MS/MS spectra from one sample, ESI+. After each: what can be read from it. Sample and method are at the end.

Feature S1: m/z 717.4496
120.9389 134
124.9113 59
142.9231 88
263.2204 56 C14H31O4+
435.3163 84
437.1991 224
461.2017 295
462.2038 97
575.5031 618 C37H67O4+
576.5054 162
597.4871 238 C37H66NaO4+
598.4911 76
599.5026 166
600.5091 68
601.5135 71
619.4705 345 C39H64NaO4+ (loss of H3PO4)
620.4741 140
621.4839 212 C39H66NaO4+ (loss of HO4P)
622.4946 86 C39H67NaO4+•
662.6062 59
715.5734 78
717.4484 999 C39H67NaO8P+ precursor
Call: Ion C39H67NaO8P+, likely [M+Na]+ of C39H67O8P; structure open. Class: Glycerophospholipids. RT 8.4 min.

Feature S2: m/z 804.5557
86.0647 135
146.9572 932
147.9600 58
207.9788 49
599.4994 183 C37H68NaO4+
600.5050 122
601.5087 41
619.4927 40
621.4877 867
622.4871 498
623.4952 113
717.4351 103
732.6518 48
733.6558 59
745.4806 815 C41H71NaO8P+ (loss of C3H9N)
746.4809 278
747.4891 112
801.6191 50
801.6807 52
802.5229 46
802.5980 51
804.5548 999 C44H80NNaO8P+ precursor
Call: Tentative composition C44H80NNaO8P+. This scan alone may not settle the call. RT 8.8 min.

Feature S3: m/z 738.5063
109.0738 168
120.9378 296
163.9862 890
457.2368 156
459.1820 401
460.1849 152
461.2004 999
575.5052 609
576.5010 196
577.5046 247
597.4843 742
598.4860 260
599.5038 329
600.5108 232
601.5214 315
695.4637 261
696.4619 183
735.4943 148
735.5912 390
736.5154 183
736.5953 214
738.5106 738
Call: Tentative composition C41H73NO8P+. RT 8.4 min.

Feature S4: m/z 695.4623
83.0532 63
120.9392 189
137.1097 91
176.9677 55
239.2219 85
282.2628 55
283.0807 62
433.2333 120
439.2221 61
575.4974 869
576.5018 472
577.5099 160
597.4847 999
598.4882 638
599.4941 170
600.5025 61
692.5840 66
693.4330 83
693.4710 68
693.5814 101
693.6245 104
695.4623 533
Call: Likely the lipid PA 34:2 (C37H69O8P, [M+Na]+). RT 8.9 min.

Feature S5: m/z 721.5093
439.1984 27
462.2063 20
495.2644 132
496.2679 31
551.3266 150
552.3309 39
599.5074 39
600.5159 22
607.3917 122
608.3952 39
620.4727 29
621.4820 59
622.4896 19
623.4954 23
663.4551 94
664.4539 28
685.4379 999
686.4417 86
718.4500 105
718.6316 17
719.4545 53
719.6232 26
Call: Tentative composition C44H70N2O4P+. Another ion of the same compound would help confirm this. Much of the strong signal is not assigned to this ion. RT 8.5 min.

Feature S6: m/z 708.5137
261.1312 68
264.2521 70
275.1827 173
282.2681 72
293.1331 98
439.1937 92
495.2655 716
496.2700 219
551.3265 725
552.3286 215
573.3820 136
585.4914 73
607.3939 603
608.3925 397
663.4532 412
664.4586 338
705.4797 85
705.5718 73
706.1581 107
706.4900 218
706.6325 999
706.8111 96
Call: Precursor loses C2H7N to 663.4532. RT 8.8 min.

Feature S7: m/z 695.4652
81.0400 58
95.0557 132
109.0710 83
120.9382 269
137.1080 70
263.2187 60
317.1934 52
321.1326 56
439.2177 83
559.4693 47
575.5011 841 C35H68NaO4+
576.5038 402
597.4869 999 C37H66NaO4+ (loss of H3PO4)
598.4919 463
599.4969 125
692.5521 48
692.5864 75
693.3279 48
693.4509 92
693.5983 94
695.4650 426 C37H69NaO8P+ precursor
Call: Likely the lipid PA 34:2 (C37H69O8P, [M+Na]+). RT 8.8 min.

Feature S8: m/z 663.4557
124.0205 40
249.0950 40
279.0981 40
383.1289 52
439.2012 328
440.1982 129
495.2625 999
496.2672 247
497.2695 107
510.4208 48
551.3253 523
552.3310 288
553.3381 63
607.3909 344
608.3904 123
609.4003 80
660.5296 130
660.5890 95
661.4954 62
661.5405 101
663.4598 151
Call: Tentative composition C42H64O4P+. Another ion of the same compound would help confirm this. RT 8.5 min.

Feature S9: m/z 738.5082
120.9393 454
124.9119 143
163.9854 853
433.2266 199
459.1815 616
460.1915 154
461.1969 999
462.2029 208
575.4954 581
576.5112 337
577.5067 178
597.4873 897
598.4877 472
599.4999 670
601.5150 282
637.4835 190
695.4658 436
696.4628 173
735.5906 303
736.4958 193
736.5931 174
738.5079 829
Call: Tentative composition C41H73NO8P+. RT 8.4 min.

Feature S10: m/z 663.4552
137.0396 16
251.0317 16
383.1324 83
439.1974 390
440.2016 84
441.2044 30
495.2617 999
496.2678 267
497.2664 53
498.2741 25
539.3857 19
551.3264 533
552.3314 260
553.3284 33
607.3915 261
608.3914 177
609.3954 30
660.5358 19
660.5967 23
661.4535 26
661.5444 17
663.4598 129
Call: Tentative composition C42H64O4P+. Another ion of the same compound would help confirm this. RT 8.5 min.

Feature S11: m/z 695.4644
95.0564 68
109.0722 96
120.9375 226
181.0616 62
193.1372 49
221.2084 65
263.2234 51
433.2263 97
439.2205 88 C21H37NaO6P+
559.4651 49
559.5298 51
575.5007 728 C35H68NaO4+
576.5094 485
577.5124 144
597.4824 999 C37H66NaO4+ (loss of H3PO4)
598.4864 484
599.4988 131 C37H68NaO4+ (loss of HO4P)
692.5104 53
692.5891 71
693.4683 82
693.5745 102
695.4683 351 C37H69NaO8P+ precursor
Call: Likely the lipid PA 34:2 (C37H69O8P, [M+Na]+). RT 8.9 min.

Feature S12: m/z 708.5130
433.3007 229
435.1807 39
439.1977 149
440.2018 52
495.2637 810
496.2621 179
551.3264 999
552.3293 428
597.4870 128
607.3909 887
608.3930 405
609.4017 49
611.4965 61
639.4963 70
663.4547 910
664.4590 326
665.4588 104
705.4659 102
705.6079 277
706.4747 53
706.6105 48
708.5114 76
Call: Precursor loses C2H7N to 663.4547. Tentative formulas, best first: C44H71NO4P+ (63% of fragment height). RT 8.4 min.

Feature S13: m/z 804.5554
86.0661 76
107.0540 68
146.9574 838
164.9703 85 C5H3NaO3P+
184.0527 56
359.1430 60
461.2094 55
465.2379 74
599.5008 309
600.5092 92
621.4850 834
622.4922 370 C35H70NNaO4P+
623.4851 100
717.4432 109 C39H67NaO8P+ (loss of C5H13N)
733.6476 114
745.4779 559 C41H71NaO8P+ (loss of C3H9N)
746.4828 486 C41H72NaO8P+•
747.4866 62
801.5989 85
801.6770 61
802.6534 59
804.5547 999 C44H80NNaO8P+ precursor
Call: Tentative composition C44H80NNaO8P+. This scan alone may not settle the call. RT 8.9 min.

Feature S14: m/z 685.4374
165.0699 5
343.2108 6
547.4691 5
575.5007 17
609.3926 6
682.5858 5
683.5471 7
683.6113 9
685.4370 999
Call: Tentative composition C42H63NaO4P+. Another ion of the same compound would help confirm this. RT 8.4 min.

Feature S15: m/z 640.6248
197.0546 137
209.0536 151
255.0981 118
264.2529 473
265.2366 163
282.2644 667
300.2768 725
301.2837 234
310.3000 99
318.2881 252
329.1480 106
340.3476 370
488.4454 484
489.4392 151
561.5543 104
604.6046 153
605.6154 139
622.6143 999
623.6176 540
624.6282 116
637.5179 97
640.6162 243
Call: Ion C40H82NO4+, likely [M+H]+ of C40H81NO4; structure open. RT 8.3 min.

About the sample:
Source: Atheniella aurantiidisca
MS platform: impact HD
Study design: Wild mushroom fruiting bodies collected at a regional mushroom festival were profiled by untargeted LC-MS/MS to catalogue their metabolites. Samples are many different species with no treatment groups; blanks and QC runs are included.
Sample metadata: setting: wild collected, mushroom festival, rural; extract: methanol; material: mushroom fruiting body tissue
Study: Mount Pisgah Mushrooms 2019 Samples
Repository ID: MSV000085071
